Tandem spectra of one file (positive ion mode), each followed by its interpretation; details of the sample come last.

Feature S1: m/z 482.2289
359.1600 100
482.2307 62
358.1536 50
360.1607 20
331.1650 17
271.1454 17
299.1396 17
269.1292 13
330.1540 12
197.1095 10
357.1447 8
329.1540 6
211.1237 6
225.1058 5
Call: Ion C26H32N3O6+, likely [M+H]+ of C26H31N3O6; structure open. Class: Tetrapyrroles and derivatives. RT 3.9 min.
Assigned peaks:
  482.2307 = C26H32N3O6+ (precursor)
  359.1600 = C19H23N2O5+
  358.1536 = C19H22N2O5+•
  357.1447 = C19H21N2O5+
  331.1650 = C18H23N2O4+
  329.1540 = C23H21O2+
  299.1396 = C17H19N2O3+
  271.1454 = C16H19N2O2+
  269.1292 = C16H17N2O2+
  211.1237 = C14H15N2+

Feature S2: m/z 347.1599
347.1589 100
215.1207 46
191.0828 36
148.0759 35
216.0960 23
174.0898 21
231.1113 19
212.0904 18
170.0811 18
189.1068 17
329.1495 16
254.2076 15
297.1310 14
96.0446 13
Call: Ion C18H23N2O5+, likely [M+H]+ of C18H22N2O5; structure open. This scan alone may not settle the call. RT 3.8 min.
Assigned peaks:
  347.1589 = C18H23N2O5+ (precursor)
  329.1495 = C18H21N2O4+ (loss of H2O)
  191.0828 = C10H11N2O2+
  170.0811 = C8H12NO3+
  148.0759 = C9H10NO+
  96.0446 = C5H6NO+

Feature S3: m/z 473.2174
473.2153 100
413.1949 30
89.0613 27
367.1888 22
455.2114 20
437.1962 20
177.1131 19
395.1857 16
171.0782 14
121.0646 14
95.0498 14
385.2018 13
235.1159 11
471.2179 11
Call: Best ion formula, uncertain: C26H33O8+. RT 3.9 min.

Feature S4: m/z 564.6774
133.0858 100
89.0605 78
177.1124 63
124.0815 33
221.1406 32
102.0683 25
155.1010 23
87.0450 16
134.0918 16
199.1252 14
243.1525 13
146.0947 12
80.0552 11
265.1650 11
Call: Fragments with one fitting formula: 133.0858 C6H13O3+, 89.0605 C4H9O2+. Possible markers: 133.0858 (polyethylene glycol unit), 89.0605 (polyethylene glycol unit). Formula: undetermined. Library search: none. RT 3.9 min.

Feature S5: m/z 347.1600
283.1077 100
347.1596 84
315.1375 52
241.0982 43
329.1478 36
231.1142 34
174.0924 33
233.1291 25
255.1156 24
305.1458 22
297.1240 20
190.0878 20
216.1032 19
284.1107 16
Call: Ion C18H23N2O5+, likely [M+H]+ of C18H22N2O5; structure open. RT 3.9 min.
Assigned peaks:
  347.1596 = C18H23N2O5+ (precursor)
  297.1240 = C17H17N2O3+ (loss of CH6O2)
  283.1077 = C16H15N2O3+ (loss of C2H8O2)
  241.0982 = C14H13N2O2+
  233.1291 = C13H17N2O2+
  231.1142 = C13H15N2O2+
  216.1032 = C13H14NO2+
  174.0924 = C11H12NO+

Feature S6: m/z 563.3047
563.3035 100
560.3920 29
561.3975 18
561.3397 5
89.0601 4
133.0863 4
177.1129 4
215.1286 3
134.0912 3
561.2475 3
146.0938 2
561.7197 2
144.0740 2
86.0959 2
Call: Ion formula C25H48NaO12+; adduct and structure open. This ion alone may not settle the call. RT 3.8 min.

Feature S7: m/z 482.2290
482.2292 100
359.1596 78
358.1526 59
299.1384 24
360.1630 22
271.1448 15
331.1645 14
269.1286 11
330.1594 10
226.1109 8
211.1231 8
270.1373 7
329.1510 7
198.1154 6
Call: Ion C26H32N3O6+, likely [M+H]+ of C26H31N3O6; structure open. Class: Tetrapyrroles and derivatives. This scan alone may not settle the call. RT 4.0 min.
Assigned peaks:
  482.2292 = C26H32N3O6+ (precursor)
  359.1596 = C19H23N2O5+
  358.1526 = C19H22N2O5+•
  330.1594 = C18H22N2O4+•
  329.1510 = C18H21N2O4+
  271.1448 = C16H19N2O2+
  269.1286 = C16H17N2O2+
  226.1109 = C14H14N2O+•
  211.1231 = C14H15N2+

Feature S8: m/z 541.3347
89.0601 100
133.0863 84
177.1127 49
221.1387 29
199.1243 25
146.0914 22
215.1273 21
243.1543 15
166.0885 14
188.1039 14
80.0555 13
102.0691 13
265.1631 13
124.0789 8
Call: Fragments with one fitting formula: 133.0863 C6H13O3+, 89.0601 C4H9O2+. Possible markers: 133.0863 (polyethylene glycol unit), 89.0601 (polyethylene glycol unit). Formula: undetermined. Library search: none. RT 3.9 min.

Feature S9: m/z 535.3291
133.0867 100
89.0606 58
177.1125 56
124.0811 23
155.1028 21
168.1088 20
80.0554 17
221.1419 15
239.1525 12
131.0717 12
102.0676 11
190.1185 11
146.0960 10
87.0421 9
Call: Fragments with one fitting formula: 133.0867 C6H13O3+. Possible markers: 133.0867 (polyethylene glycol unit). Formula: undetermined. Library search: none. RT 3.9 min.

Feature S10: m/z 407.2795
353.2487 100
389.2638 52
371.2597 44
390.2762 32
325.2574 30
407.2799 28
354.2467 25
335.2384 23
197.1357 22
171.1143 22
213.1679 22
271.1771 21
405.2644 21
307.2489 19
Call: Ion formula C24H39O5+; adduct and structure open. RT 3.9 min.

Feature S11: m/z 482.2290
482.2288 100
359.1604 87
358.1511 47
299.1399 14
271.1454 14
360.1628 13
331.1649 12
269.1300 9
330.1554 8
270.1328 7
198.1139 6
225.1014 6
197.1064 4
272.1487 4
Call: Ion C26H32N3O6+, likely [M+H]+ of C26H31N3O6; structure open. Class: Tetrapyrroles and derivatives. This scan alone may not settle the call. RT 3.9 min.
Assigned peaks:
  482.2288 = C26H32N3O6+ (precursor)
  359.1604 = C19H23N2O5+
  331.1649 = C18H23N2O4+
  299.1399 = C17H19N2O3+
  271.1454 = C16H19N2O2+
  269.1300 = C16H17N2O2+
  198.1139 = C10H16NO3+

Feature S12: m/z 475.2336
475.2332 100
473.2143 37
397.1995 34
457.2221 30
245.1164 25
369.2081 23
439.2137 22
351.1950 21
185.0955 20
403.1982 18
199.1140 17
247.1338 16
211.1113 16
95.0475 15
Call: Best ion formula, uncertain: C26H35O8+. RT 3.9 min.

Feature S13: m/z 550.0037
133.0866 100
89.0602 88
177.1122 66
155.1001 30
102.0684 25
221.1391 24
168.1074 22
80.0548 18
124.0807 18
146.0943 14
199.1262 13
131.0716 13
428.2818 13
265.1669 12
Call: Fragments with one fitting formula: 133.0866 C6H13O3+, 89.0602 C4H9O2+. Possible markers: 133.0866 (polyethylene glycol unit), 89.0602 (polyethylene glycol unit). Formula: undetermined. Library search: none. RT 3.9 min.

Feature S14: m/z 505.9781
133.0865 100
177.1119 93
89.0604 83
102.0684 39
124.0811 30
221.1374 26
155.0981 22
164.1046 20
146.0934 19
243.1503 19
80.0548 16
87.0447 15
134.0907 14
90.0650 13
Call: Fragments with one fitting formula: 133.0865 C6H13O3+, 89.0604 C4H9O2+, 87.0447 C4H7O2+. Possible markers: 133.0865 (polyethylene glycol unit), 89.0604 (polyethylene glycol unit). Formula: undetermined. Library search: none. RT 3.8 min.

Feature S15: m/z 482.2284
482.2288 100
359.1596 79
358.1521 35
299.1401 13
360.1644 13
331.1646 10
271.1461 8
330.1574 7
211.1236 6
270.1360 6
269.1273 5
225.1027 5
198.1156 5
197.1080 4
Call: Ion C26H32N3O6+, likely [M+H]+ of C26H31N3O6; structure open. Class: Tetrapyrroles and derivatives. RT 3.9 min.
Assigned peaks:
  482.2288 = C26H32N3O6+ (precursor)
  359.1596 = C19H23N2O5+
  358.1521 = C19H22N2O5+•
  299.1401 = C17H19N2O3+
  225.1027 = C14H13N2O+
  211.1236 = C14H15N2+
  197.1080 = C13H13N2+

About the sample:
Species: Homo sapiens
MS platform: maXis impact HD
Method: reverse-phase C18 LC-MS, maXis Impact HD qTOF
Material: stool (fecal swab)
Extract: 90% ethanol-water
Study: American Gut Phase 1 - Metabolomics
Tags: human, stool, fecal, metabolome
Accession: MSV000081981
